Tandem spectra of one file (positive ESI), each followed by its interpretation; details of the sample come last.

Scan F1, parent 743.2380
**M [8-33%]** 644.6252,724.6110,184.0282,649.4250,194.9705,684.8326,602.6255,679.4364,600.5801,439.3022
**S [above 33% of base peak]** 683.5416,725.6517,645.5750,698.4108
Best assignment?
Ion formula probably C33H43O19+. Much of the strong signal is not assigned to this ion. It comes off at 2072 s.

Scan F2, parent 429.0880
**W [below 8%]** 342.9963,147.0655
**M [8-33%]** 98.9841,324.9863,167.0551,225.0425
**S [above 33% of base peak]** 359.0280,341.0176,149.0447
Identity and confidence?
Likely siloxane background ion. Estimated probability 0.95. It comes off at 2081 s.

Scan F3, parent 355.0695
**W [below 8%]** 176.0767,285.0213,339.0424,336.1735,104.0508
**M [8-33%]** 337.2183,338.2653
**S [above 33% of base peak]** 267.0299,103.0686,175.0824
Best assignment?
Likely siloxane background ion. This scan alone may not settle the call. Estimated probability 0.93. It comes off at 2083 s.

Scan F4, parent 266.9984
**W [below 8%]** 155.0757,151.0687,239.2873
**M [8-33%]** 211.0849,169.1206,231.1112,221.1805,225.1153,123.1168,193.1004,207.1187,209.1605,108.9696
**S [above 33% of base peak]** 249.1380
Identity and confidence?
Likely inorganic or metal-containing ion. This scan alone may not settle the call. Estimated probability 0.70. It comes off at 2100 s.

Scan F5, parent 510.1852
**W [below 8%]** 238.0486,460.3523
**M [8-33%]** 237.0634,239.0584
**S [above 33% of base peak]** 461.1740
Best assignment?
Ranked ion formulas (unconfirmed): C17H36NO14S+ (score 0.18, explains 85%). It comes off at 2102 s.

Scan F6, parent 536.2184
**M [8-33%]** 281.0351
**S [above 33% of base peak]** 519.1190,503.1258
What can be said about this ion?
Likely siloxane background ion. This scan alone may not settle the call. Estimated probability 0.93. It comes off at 2103 s.

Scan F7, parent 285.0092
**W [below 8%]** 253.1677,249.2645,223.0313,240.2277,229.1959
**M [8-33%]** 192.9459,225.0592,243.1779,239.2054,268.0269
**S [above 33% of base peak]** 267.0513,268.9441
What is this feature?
Likely inorganic or metal-containing ion. This scan alone may not settle the call. Estimated probability 0.78. It comes off at 2108 s.

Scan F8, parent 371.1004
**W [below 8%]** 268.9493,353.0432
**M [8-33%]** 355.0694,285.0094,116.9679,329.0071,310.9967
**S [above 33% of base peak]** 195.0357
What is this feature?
Likely siloxane background ion. This scan alone may not settle the call. Estimated probability 0.93. It comes off at 2114 s.

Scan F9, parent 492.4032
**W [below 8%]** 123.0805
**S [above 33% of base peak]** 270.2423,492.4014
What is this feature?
Ranked ion formulas (unconfirmed): C30H54NO4+ (score 0.76, explains 62%). If right, neutral C30H53NO4, [M+H]+. Under C30H54NO4+: assigned ions: 270.2423 C16H32NO2+, 123.0805 C8H11O+. It comes off at 2117 s.

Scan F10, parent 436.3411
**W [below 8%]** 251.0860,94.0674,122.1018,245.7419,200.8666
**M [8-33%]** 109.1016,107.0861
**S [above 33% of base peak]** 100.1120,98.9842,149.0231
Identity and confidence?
Fragments with one fitting formula: 109.1016 C8H13+, 107.0861 C8H11+, 100.1120 C6H14N+. It comes off at 2118 s.

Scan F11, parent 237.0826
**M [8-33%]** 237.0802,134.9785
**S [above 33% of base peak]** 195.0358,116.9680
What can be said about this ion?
Reads as calcium adduct ion (CaC8H21O3S+). Estimated probability 0.93. It comes off at 2121 s.

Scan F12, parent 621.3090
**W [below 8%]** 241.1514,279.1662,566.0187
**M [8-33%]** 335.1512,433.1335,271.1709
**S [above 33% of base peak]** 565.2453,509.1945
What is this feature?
C33H51O7P2+; most likely C33H50O7P2 as [M+H]+. No structure assigned. Class: Benzene and substituted derivatives. This scan alone may not settle the call. Estimated probability 0.89. It comes off at 2123 s.
Possible structures for C33H50O7P2 [M+H]+ (probability): CC(C)(C)c1ccc(OP2OCC3(CO2)COP(=O)(Oc2ccc(C(C)(C)C)cc2C(C)(C)C)OC3)c(C(C)(C)C)c1, p=0.29 | CC(C)(C)c1ccc(OP2(=O)OCC3(CO2)COP(=O)(c2ccc(C(C)(C)C)cc2C(C)(C)C)OC3)c(C(C)(C)C)c1 (in silico), p=0.03 | other, p=0.68
Annotated peaks: m/z 433.1335 C22H27O5P2+ | m/z 565.2453 C29H43O7P2+

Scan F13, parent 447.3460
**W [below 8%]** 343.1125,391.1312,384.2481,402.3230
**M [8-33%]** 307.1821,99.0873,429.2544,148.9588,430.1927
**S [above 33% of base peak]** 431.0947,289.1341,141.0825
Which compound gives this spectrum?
Ion formula probably C28H47O4+. This ion alone may not settle the call. Much of the strong signal is not assigned to this ion. It comes off at 2127 s.

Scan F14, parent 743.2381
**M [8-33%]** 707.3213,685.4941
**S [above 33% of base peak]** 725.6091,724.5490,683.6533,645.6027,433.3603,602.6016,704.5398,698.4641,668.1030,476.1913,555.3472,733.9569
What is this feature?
Ion formula probably C33H43O19+. Much of the strong signal is not assigned to this ion. It comes off at 2131 s.

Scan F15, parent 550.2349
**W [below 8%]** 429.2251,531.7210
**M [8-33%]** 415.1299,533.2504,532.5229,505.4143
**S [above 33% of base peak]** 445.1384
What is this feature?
Likely siloxane background ion. This scan alone may not settle the call. Estimated probability 0.93. It comes off at 2139 s.

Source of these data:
Organism or sample type: Mus musculus
Mass spectrometer: LTQ Orbitrap Velos Pro
Material: lung
Time: 2 days
Method: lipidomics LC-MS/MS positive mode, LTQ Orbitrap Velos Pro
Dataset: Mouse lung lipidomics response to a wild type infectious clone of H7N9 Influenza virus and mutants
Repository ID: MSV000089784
